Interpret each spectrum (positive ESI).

{"spectrum": 1, "precursorMz": 281.1003, "precursorCharge": "1+", "peak_list": [[281.0999, 100, "C12H18NaO6+ (precursor)"], [181.0498, 13, "C9H9O4+"], [217.0389, 9], [151.0754, 9, "C9H11O2+"], [99.0441, 8, "C5H7O2+"], [165.0548, 8, "C9H9O3+"], [264.1230, 7], [221.0812, 7, "C12H13O4+"], [206.0554, 7, "C9H11NaO4+•"], [223.0943, 7, "C10H16NaO4+"], [251.1251, 7], [95.0491, 6, "C6H7O+"], [87.0442, 4, "C4H7O2+"], [83.0492, 3, "C5H7O+"], [275.0358, 3], [151.0391, 3, "C8H7O3+"], [263.0911, 3, "C12H16NaO5+"], [192.0781, 3, "C11H12O3+•"]]}
-> Ion formula probably C12H18NaO6+. Another ion of the same compound would help confirm this. (p = 0.84). Observed at 1.6 min.

{"spectrum": 2, "precursorMz": 251.1254, "precursorCharge": "1+", "peak_list": [[251.1254, 100, "C12H20NaO4+ (precursor)"], [217.1074, 12], [143.0704, 8, "C7H11O3+"], [161.0810, 3, "C7H13O4+"], [206.1178, 3], [125.0599, 2, "C7H9O2+"], [69.0702, 2, "C5H9+"], [227.0399, 2], [97.0649, 1, "C6H9O+"], [59.0496, 1, "C3H7O+"], [199.0966, 1, "C10H15O4+"], [132.0810, 1], [125.0961, 1], [115.0757, 1, "C6H11O2+"], [93.0699, 1, "C7H9+"], [107.0859, 1, "C8H11+"], [153.0914, 1, "C9H13O2+"], [123.0802, 1]]}
-> Ion formula probably C12H20NaO4+. (p = 0.59). Observed at 1.6 min.

{"spectrum": 3, "precursorMz": 493.1683, "precursorCharge": "1+", "peak_list": [[205.0473, 100, "C9H10NaO4+"], [493.1685, 76, "C22H30NaO11+ (precursor)"], [266.0763, 12, "C11H15NaO6+•"], [140.0682, 9], [206.0512, 8], [267.0821, 2], [151.0393, 2]]}
-> C22H30NaO11+; most likely C22H30O11 as [M+Na]+. No structure assigned. This scan alone may not settle the call. (p = 0.89). Observed at 1.6 min.
Candidates for C22H30O11 [M+Na]+, with the chance of each: COc1cc(C(O)C(CO)Oc2c(OC)cc(C(O)C(O)CO)cc2OC)cc(OC)c1O (in silico) (0.15) | other (0.85)

{"spectrum": 4, "precursorMz": 253.1043, "precursorCharge": "1+", "peak_list": [[253.1049, 100, "C11H18NaO5+ (precursor)"], [84.9598, 16], [137.0710, 11], [172.0977, 9], [87.0441, 8, "C4H7O2+"], [235.0960, 7, "C11H16NaO4+"], [99.0441, 7, "C5H7O2+"], [151.0867, 7], [109.0650, 7, "C7H9O+"], [231.0157, 6], [235.1444, 6], [209.1169, 5], [123.0807, 5], [95.0493, 5, "C6H7O+"], [101.0597, 4, "C5H9O2+"], [211.0551, 4], [95.0606, 4], [69.0704, 4, "C5H9+"]]}
-> C11H18NaO5+; most likely C11H18O5 as [M+Na]+. No structure assigned. This scan alone may not settle the call. (p = 0.87). Observed at 1.5 min.

{"spectrum": 5, "precursorMz": 360.2231, "precursorCharge": "1+", "peak_list": [[181.0498, 100, "C9H9O4+"], [87.0442, 43, "C4H7O2+"], [131.0704, 10, "C6H11O3+"], [89.0598, 5, "C4H9O2+"], [155.0706, 4], [199.0603, 4], [140.0470, 4], [219.1231, 4], [113.0599, 3], [163.0755, 3], [325.0917, 3], [85.0286, 3], [88.0475, 2], [175.0968, 2]]}
-> Ion formula probably C14H34NO9+. Another ion of the same compound would help confirm this. (p = 0.61). Observed at 1.6 min.

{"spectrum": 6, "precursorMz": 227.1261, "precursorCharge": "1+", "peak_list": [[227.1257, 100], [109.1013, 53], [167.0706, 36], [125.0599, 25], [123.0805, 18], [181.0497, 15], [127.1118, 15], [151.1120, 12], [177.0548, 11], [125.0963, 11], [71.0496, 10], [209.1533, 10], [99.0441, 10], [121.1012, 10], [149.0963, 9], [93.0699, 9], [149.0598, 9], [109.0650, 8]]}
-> Small ions: 109.1013 C8H13+, 93.0699 C7H9+. Observed at 1.5 min.

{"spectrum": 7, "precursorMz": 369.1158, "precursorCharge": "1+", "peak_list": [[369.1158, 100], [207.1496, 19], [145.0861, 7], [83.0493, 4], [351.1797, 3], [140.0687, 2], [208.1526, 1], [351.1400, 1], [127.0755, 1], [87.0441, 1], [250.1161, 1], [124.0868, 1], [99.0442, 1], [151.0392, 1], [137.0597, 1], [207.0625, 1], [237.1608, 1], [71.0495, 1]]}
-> Ion formula probably C15H22NaO9+. This scan alone may not settle the call. Observed at 1.6 min.

{"spectrum": 8, "precursorMz": 343.1030, "precursorCharge": "1+", "peak_list": [[181.0497, 100, "C9H9O4+"], [211.1443, 30], [163.0756, 15, "C10H11O2+"], [87.0442, 10, "C4H7O2+"], [105.0336, 10, "C7H5O+"], [182.0532, 9], [140.0469, 7], [193.1337, 6], [155.0704, 5, "C8H11O3+"], [85.0286, 5, "C4H5O2+"], [81.0338, 4, "C5H5O+"], [212.1477, 4], [69.0338, 3], [199.0600, 3], [232.0711, 3], [325.0919, 2], [89.0598, 2], [109.0286, 2]]}
-> [M+H-H2O]+ of C15H20O10; a weak lead is COc1cc(C(=O)OCC2OC(O)C(O)C(O)C2O)cc(OC)c1O or something close to it. Class: Tannins. (p = 0.54). Observed at 1.6 min.
Candidates, with the chance of each: COc1cc(C(=O)OCC2OC(O)C(O)C(O)C2O)cc(OC)c1O as [M+H-H2O]+ (0.54) | Benzoic acid + 1O, 2MeO, O-Hex, COc1cc(C(=O)OC2OC(CO)C(O)C(O)C2O)cc(OC)c1O as [M+H-H2O]+ (0.09) | COc1cc2cc(OC)c1OC1OC(COC2=O)C(O)C(O)C1O as [M+H]+ (0.03) | other (0.34)

{"spectrum": 9, "precursorMz": 464.1757, "precursorCharge": "1+", "peak_list": [[127.0391, 100, "C6H7O3+"], [145.0497, 95, "C6H9O4+"], [103.0390, 77, "C4H7O3+"], [85.0285, 66, "C4H5O2+"], [97.0285, 32, "C5H5O2+"], [163.0604, 26, "C6H11O5+"], [249.0757, 24, "C13H13O5+"], [231.0647, 18, "C13H11O4+"], [207.0655, 17, "C11H11O4+"], [205.0472, 11], [181.0496, 10, "C9H9O4+"], [109.0287, 10, "C6H5O2+"], [247.0809, 8, "C10H15O7+"], [123.0439, 8, "C7H7O2+"], [118.0866, 7], [249.1143, 6], [99.0439, 6, "C5H7O2+"], [325.0385, 5, "C10H13O12+"]]}
-> [M+NH4]+ of C19H26O12; a weak lead is COc1cc(OC2OC(COC(=O)CC(C)(O)CC(=O)O)C(O)C(O)C2O)ccc1O or something close to it. (p = 0.50). Observed at 1.6 min.
Candidates for C19H26O12 [M+NH4]+, with the chance of each: COc1cc(OC2OC(COC(=O)CC(C)(O)CC(=O)O)C(O)C(O)C2O)ccc1O (0.28) | other (0.72)

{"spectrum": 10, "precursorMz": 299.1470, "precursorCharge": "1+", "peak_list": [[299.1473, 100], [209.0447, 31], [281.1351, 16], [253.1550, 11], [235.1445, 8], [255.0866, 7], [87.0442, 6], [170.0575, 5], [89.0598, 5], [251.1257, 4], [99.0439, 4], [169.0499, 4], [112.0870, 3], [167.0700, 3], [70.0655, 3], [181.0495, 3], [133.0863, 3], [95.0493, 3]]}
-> Small ions: 89.0598 C4H9O2+, 87.0442 C4H7O2+, 70.0655 C4H8N+. Possible markers: 89.0598 (polyethylene glycol unit). Observed at 1.6 min.

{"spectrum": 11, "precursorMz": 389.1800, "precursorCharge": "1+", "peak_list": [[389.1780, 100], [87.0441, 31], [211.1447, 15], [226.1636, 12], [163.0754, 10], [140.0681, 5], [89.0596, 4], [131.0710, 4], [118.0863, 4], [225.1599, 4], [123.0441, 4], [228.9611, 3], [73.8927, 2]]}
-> Small ions: 131.0710 C6H11O3+, 118.0863 C5H12NO2+, 89.0596 C4H9O2+, 87.0441 C4H7O2+. Observed at 1.5 min.

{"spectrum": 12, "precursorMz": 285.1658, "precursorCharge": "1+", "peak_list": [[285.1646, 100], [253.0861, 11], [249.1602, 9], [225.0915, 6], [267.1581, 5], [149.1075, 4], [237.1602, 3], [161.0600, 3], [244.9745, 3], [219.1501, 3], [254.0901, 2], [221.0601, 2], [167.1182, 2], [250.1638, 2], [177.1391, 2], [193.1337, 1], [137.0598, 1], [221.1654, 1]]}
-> No annotation. Observed at 1.5 min.

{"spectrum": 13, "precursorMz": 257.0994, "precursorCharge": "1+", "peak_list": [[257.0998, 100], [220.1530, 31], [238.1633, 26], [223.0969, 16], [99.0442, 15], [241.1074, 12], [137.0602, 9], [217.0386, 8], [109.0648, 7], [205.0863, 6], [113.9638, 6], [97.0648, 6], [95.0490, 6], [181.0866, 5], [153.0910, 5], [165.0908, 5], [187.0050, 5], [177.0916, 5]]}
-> No confident match or formula. Observed at 1.6 min.

{"spectrum": 14, "precursorMz": 463.1575, "precursorCharge": "1+", "peak_list": [[205.0474, 100, "C9H10NaO4+"], [127.0391, 95, "C6H7O3+"], [463.1581, 93, "C21H28NaO10+ (precursor)"], [103.0390, 64, "C4H7O3+"], [145.0497, 59, "C6H9O4+"], [85.0286, 57, "C4H5O2+"], [135.0806, 24, "C9H11O+"], [266.0760, 22, "C11H15NaO6+•"], [97.0285, 20, "C5H5O2+"], [163.0604, 20, "C6H11O5+"], [249.0755, 19, "C13H13O5+"], [207.0654, 18, "C11H11O4+"], [109.0284, 16, "C6H5O2+"], [99.0442, 15, "C5H7O2+"], [231.0652, 15, "C13H11O4+"], [247.0811, 10, "C10H15O7+"], [187.0605, 9, "C8H11O5+"], [169.0498, 7, "C8H9O4+"]]}
-> Tentatively COc1cc(C(O)C(CO)Oc2c(OC)cc(C(O)C(O)CO)cc2OC)ccc1O (C21H28O10, [M+Na]+). This scan alone may not settle the call. (p = 0.54). Observed at 1.5 min.
Candidates for C21H28O10 [M+Na]+, with the chance of each: COc1cc(C(O)C(CO)Oc2c(OC)cc(C(O)C(O)CO)cc2OC)ccc1O (0.54) | other (0.46)

{"spectrum": 15, "precursorMz": 258.1696, "precursorCharge": "1+", "peak_list": [[167.0706, 100], [139.0755, 80, "C8H11O2+"], [217.0384, 34], [99.0440, 32, "C5H7O2+"], [241.1067, 32], [170.0578, 28, "C8H10O4+•"], [121.0648, 27, "C8H9O+"], [223.0974, 26], [93.0700, 24, "C7H9+"], [177.0907, 24, "C11H13O2+"], [183.0997, 23], [111.0804, 22, "C7H11O+"], [195.1011, 19, "C11H15O3+"], [95.0491, 18, "C6H7O+"], [135.0806, 18, "C9H11O+"], [153.0913, 17, "C9H13O2+"], [109.0647, 17, "C7H9O+"], [141.1022, 17]]}
-> C13H24NO4+; most likely C13H20O4 as [M+NH4]+. No structure assigned. (p = 0.84). Observed at 1.5 min.

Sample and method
Organism or sample type: Homo sapiens
Mass spectrometer: Q Exactive
Method: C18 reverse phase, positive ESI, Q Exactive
Time: day 4
Material: arm skin swab
Extract: ethanol-water (9:1)
